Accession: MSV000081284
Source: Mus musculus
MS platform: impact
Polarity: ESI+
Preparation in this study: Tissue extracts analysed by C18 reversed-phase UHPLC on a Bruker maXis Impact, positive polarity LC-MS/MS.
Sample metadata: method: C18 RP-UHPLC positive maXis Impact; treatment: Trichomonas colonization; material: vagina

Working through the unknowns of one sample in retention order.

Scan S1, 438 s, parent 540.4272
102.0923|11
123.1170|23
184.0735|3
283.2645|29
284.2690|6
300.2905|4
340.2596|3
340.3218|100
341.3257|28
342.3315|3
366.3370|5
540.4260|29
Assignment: Likely formula C31H57NO6 ([M+H]+, ion C31H58NO6+).
Fragment ions: m/z 540.4260 precursor; m/z 366.3370 C23H44NO2+ loss of C8H14O4; m/z 340.3218 C21H42NO2+; m/z 300.2905 C18H38NO2+; m/z 283.2645 C18H35O2+; m/z 123.1170 C9H15+; m/z 102.0923 C5H12NO+
Ranked candidates for C31H57NO6 [M+H]+: 23% CCCCCCCCCCCCCCCC(=O)OCCN1C(C)(C)CC(OC(=O)CCC(=O)O)CC1(C)C (in silico); 77% none of these

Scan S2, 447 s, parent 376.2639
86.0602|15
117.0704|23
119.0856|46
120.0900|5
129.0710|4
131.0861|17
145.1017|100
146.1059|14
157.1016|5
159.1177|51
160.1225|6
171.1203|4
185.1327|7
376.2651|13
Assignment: Likely formula C26H33NO ([M+H]+, ion C26H34NO+).
Fragment ions: m/z 376.2651 precursor; m/z 185.1327 C14H17+ loss of C12H17NO; m/z 159.1177 C12H15+; m/z 157.1016 C12H13+; m/z 145.1017 C11H13+; m/z 131.0861 C10H11+; m/z 119.0856 C9H11+; m/z 117.0704 C9H9+; m/z 86.0602 C4H8NO+

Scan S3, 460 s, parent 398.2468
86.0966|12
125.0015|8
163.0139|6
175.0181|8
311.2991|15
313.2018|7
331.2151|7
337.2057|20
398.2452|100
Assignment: Composition C26H33NNaO+; not identified further. This ion alone may not settle the call.

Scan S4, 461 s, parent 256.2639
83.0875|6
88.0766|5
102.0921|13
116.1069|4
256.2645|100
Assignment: [M+H]+ of C16H33NO; a weak lead is Palmitamide, CCCCCCCCCCCCCCCC(N)=O or something close to it.
Fragment ions: m/z 256.2645 precursor; m/z 116.1069 C6H14NO+ loss of C10H20; m/z 102.0921 C5H12NO+ loss of C11H22; m/z 88.0766 C4H10NO+ loss of C12H24
Ranked candidates for C16H33NO [M+H]+: 43% Palmitamide, CCCCCCCCCCCCCCCC(N)=O; 57% none of these

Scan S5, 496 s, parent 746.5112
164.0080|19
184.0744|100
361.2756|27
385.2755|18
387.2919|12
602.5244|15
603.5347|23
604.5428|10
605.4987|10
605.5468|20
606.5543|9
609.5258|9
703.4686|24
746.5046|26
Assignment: Tentative composition C41H74NNaO7P+.
Fragment ions: m/z 746.5046 precursor; m/z 703.4686 C39H69NaO7P+ loss of C2H5N; m/z 609.5258 C39H70NaO3+ loss of C2H4NO4P; m/z 387.2919 C25H39O3+; m/z 385.2755 C25H37O3+; m/z 361.2756 C23H37O3+; m/z 164.0080 C2H8NNaO4P+

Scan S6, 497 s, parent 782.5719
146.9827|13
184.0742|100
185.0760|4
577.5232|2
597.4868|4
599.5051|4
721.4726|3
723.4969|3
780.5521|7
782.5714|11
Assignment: Tentative composition C44H81NO8P+.
Fragment ions: m/z 782.5714 precursor; m/z 599.5051 C39H67O4+ loss of C5H14NO4P; m/z 184.0742 C5H15NO4P+

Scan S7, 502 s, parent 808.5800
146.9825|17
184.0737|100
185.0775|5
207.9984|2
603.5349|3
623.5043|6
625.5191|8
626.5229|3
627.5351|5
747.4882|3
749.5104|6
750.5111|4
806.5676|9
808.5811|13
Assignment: Tentatively the lipid PC 38:6 (C46H80NO8P, [M+H]+). The selected precursor is its M+2 isotope peak.

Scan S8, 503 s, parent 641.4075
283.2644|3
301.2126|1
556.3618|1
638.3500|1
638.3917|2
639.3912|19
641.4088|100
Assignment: Tentative composition C36H58NaO8+. This scan alone may not settle the call.
